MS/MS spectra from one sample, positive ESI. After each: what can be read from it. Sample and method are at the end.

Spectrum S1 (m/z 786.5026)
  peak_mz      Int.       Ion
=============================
  164.009         8
  184.072       100
  185.078        11
  226.948         6
  623.494         3
  645.490         7
  646.494         3
  743.468         7 C41H69NaO8P+ loss of C2H5N
  783.573         3
  784.582         3
  786.511        10 C43H74NNaO8P+ precursor
ID: The ion is C43H74NNaO8P+. A better scan would help confirm this. RT = 542 s

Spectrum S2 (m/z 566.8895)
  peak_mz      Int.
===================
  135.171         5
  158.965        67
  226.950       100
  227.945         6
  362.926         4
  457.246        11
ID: Reads as inorganic or metal-containing ion. RT = 565 s

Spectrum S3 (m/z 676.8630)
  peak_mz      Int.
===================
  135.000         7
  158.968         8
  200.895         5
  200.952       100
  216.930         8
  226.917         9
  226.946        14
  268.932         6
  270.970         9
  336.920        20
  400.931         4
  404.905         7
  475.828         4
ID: Reads as inorganic or metal-containing ion. RT = 542 s

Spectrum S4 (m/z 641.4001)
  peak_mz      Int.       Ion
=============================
  121.104         9
  133.104         6
  147.117         6 C11H15+
  175.147         6
  181.012         7
  199.019        87
  200.024        19
  215.173        32
  216.188         9
  217.031       100 C6H10NaO7+
  218.036         7
  229.196         7 C17H25+
  407.363         8
  465.381        16 C25H53O7+
ID: Ion formula probably C36H58NaO8+. RT = 418 s

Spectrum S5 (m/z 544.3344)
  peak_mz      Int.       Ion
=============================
  104.107        50 C5H14NO+
  142.935        18
  146.982        31 C2H5NaO4P+
  164.985         5
  184.072        26
  339.291        29 C21H39O3+
  340.305         4
  441.217         4
  485.139         4
  485.258       100 C23H43NaO7P+ loss of C3H9N
  486.266        33
  487.271         5
  544.332        14 C26H52NNaO7P+ precursor
ID: C26H52NNaO7P+; most likely C26H52NO7P as [M+Na]+. No structure assigned. RT = 362 s

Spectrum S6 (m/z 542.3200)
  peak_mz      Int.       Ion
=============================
  104.105        45
  146.982        28
  164.993         4
  184.074        80
  185.068         4
  337.271        26
  338.276         4
  439.223         5 C21H37NaO6P+
  473.196         3
  483.247       100 C23H41NaO7P+ loss of C3H9N
  484.246        28 C22H40NNaO7P+ loss of C4H10
  485.197         4
  526.329         4
  542.328        12
ID: C26H50NNaO7P+; most likely C26H50NO7P as [M+Na]+. No structure assigned. Class: Glycerophospholipids. RT = 345 s

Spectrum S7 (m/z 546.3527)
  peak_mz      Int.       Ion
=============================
  104.107        33 C5H14NO+
  140.070         3
  146.981        29 C2H5NaO4P+
  176.991         4
  341.303        21 C21H41O3+
  342.304         6
  443.245         5
  487.198         9
  487.273       100
  488.283        21
  489.283         4
ID: A weak lead: LPC 18:0, C26H54NO7P, [M+Na]+. RT = 384 s

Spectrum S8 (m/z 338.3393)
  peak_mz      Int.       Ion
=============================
   95.084        43  C7H11+
   97.100        58  C7H13+
  100.078        47
  107.087        86  C8H11+
  109.103        52  C8H13+
  111.081        40 C7H11O+
  114.091        84 C6H12NO+
  121.102       100  C9H13+
  128.108        43 C7H14NO+
  135.116        70 C10H15+
  139.111        39 C9H15O+
  149.133        50 C11H17+
  163.149        40 C12H19+
  303.302        49 C22H39+ loss of H2O + NH3
ID: C22H44NO+; most likely C22H43NO as [M+H]+. No structure assigned. RT = 496 s

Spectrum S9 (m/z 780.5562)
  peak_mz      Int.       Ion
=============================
  146.983        43
  184.073       100
  200.955         9 C4H3NaO6P+
  216.917         5
  226.954         4
  575.502        12
  576.512         3
  597.487        23
  598.486         8
  599.490         5
  721.475        10 C39H71NaO8P+ loss of C3H9N
  722.465         3
  723.481         4
  780.555        12 C42H80NNaO8P+ precursor
ID: Ion formula probably C42H80NNaO8P+. Class: Glycerophospholipids. RT = 550 s

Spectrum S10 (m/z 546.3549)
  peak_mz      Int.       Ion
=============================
  104.107        19 C5H14NO+
  125.006         8
  142.939        80
  144.938         8
  146.982        26
  184.074       100
  185.070         7
  339.284        15
  340.289         9
  361.278         4
  469.271         4
  485.250         7
  543.272         8
  544.260        12
ID: C28H53NO7P+; most likely C28H52NO7P as [M+H]+. No structure assigned. RT = 357 s

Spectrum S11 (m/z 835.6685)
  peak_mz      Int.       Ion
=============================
  135.001         8
  146.983        41 C4H4O4P+
  158.961         8
  184.074       100
  200.948         8
  226.952        33
  649.525        15
  650.515         9
  652.609        14
  654.604         9
  721.484         9
  774.520        11
  777.590         8 C45H82N2O6P+ loss of C4H10
  780.539        19
ID: Ion formula probably C49H92N2O6P+. Class: Sphingolipids. RT = 524 s

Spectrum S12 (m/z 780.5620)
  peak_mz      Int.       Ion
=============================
  104.108         4 C5H14NO+
  105.071         4
  184.072       100
  185.066         6
  384.879         4
ID: A weak lead: SM 38:7;O3, C43H75N2O7P, [M+NH4]+. RT = 390 s

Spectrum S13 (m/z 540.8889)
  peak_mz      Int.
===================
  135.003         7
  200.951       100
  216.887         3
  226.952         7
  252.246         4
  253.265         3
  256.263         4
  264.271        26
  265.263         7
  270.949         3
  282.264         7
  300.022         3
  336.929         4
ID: Reads as inorganic or metal-containing ion. RT = 563 s

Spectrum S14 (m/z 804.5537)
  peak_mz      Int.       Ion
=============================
  146.982        42
  184.073       100 C5H15NO4P+
  200.953        11
  226.951         8
  599.503         7 C39H67O4+
  621.485        24
  622.485         8
  623.423         6
  623.505        11
  624.504         7
  745.489        12
  746.476         7 C42H69NO8P+ loss of C4H10
  747.500         8 C43H72O8P+ loss of C3H7N
  804.550         9 C46H79NO8P+ precursor
ID: Likely the lipid PC 38:7 (C46H78NO8P, [M+H]+). RT = 536 s

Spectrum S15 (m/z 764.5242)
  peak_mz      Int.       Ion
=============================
  109.102         9  C8H13+
  164.010        14 C4H7NO4P+
  184.071        47 C5H15NO4P+
  200.950        23
  216.923        19
  218.915        13
  226.949        36
  239.238        11 C16H31O+
  313.278        12
  354.274        13 C17H41NO4P+
  623.505       100 C41H67O4+
  624.505        52 C37H71NO4P+
  625.520        14 C41H69O4+
  627.531        14
ID: Ion formula probably C43H75NO8P+. A better scan would help confirm this. RT = 546 s

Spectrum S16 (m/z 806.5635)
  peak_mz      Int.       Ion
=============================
  146.979        26
  184.073       100 C5H15NO4P+
  185.077         5
  200.950         4
  226.951        13
  621.466        10
  622.496         4
  623.498         8
  624.503         4
  745.463         6
  746.485         4
  747.477         5
  804.555         6
  806.559         8
ID: C46H81NO8P+; most likely C46H80NO8P as [M+H]+. No structure assigned. RT = 543 s

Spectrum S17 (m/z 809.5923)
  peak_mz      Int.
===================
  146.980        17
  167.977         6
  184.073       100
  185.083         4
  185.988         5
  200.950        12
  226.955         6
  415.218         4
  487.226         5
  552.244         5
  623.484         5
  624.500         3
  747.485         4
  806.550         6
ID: Likely the lipid PC 34:1;O2 (C42H82NO10P, [M+NH4]+). A better scan would help confirm this. RT = 549 s

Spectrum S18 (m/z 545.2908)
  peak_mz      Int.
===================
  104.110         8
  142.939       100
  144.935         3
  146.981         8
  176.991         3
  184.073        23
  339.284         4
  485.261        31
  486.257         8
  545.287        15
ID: Ion formula probably C23H41N6O9+. The call may need more than this one scan. Much of the strong signal is not assigned to this ion. RT = 365 s

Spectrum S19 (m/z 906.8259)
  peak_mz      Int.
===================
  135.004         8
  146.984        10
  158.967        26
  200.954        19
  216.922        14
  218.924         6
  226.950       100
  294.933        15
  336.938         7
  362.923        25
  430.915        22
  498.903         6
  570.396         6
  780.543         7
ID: Reads as salt cluster ion (C13H13O26Na14+). A better scan would help confirm this. RT = 563 s

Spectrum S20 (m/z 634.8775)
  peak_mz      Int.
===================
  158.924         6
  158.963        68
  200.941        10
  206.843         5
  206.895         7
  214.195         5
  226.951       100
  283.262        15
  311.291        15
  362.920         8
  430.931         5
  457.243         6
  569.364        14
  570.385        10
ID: Reads as inorganic or metal-containing ion. RT = 565 s

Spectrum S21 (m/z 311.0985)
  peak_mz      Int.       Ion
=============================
  239.062         4 C11H9F2N2O2+ loss of C4H5F
  259.067         7
  264.052        12
  279.073       100 C14H10F3N2O+ loss of CH4O
  280.075        15
  311.097        19 C15H14F3N2O2+ precursor
ID: [M+H]+ of C15H13F3N2O2; best candidate, uncertain: COC(=O)c1cccnc1Nc1cccc(C(F)(F)F)c1C. RT = 380 s.
Ranked candidates for C15H13F3N2O2 [M+H]+: COC(=O)c1cccnc1Nc1cccc(C(F)(F)F)c1C (0.70) | other (0.30)

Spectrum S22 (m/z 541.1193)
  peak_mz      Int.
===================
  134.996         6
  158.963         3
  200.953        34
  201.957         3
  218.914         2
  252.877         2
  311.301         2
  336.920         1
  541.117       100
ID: Reads as siloxane background ion. A better scan would help confirm this. RT = 560 s

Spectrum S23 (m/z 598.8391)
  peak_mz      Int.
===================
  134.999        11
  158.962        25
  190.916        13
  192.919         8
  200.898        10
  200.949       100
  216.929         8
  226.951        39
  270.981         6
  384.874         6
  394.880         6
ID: Reads as inorganic or metal-containing ion. RT = 557 s

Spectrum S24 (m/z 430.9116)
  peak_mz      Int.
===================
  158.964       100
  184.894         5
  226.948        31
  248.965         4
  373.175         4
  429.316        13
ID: Reads as inorganic or metal-containing ion. RT = 565 s

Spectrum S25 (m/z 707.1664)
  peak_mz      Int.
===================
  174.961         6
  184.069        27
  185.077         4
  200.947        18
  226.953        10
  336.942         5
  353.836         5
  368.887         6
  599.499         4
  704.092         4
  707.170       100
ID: Reads as siloxane background ion. A better scan would help confirm this. RT = 515 s

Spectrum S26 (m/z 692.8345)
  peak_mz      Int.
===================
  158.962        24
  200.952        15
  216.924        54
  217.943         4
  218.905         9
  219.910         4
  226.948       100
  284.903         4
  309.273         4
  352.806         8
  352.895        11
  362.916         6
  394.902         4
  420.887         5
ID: Reads as inorganic or metal-containing ion. RT = 558 s

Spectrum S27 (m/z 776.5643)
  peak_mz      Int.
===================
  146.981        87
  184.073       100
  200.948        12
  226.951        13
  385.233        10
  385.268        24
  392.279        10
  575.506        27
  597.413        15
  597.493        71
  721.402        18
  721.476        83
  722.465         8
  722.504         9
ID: Ion formula probably C45H79NO7P+. A better scan would help confirm this. RT = 519 s

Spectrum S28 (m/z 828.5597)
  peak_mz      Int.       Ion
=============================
  146.982        40
  158.966         6
  184.072       100
  226.951         6
  623.483         8
  623.513        10
  624.495         7
  645.369         6
  645.488        70
  646.488        22
  647.498         7
  769.480        30 C43H71NaO8P+ loss of C3H9N
  770.468        14 C42H70NNaO8P+ loss of C4H10
  828.559        25 C46H80NNaO8P+ precursor
ID: Ion formula probably C46H80NNaO8P+. RT = 460 s

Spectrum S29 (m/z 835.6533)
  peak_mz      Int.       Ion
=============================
  104.099         6
  119.086         6  C9H11+
  146.984        17 C4H4O4P+
  184.073       100
  200.949         6
  226.950        15
  652.586        25 C40H78NO5+
  653.569         6
  653.611         6
  776.548         9
  776.595        18
  777.564         6
  777.608         7
  778.614        13
ID: A weak lead: PS O-39:1, C45H88NO9P, [M+NH4]+. RT = 454 s

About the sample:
Source given for the study: animalia
Mass spectrometer: maXis
Preparation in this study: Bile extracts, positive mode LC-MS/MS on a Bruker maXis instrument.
Run details: material: bile; method: positive mode LC-MS/MS, maXis
Dataset: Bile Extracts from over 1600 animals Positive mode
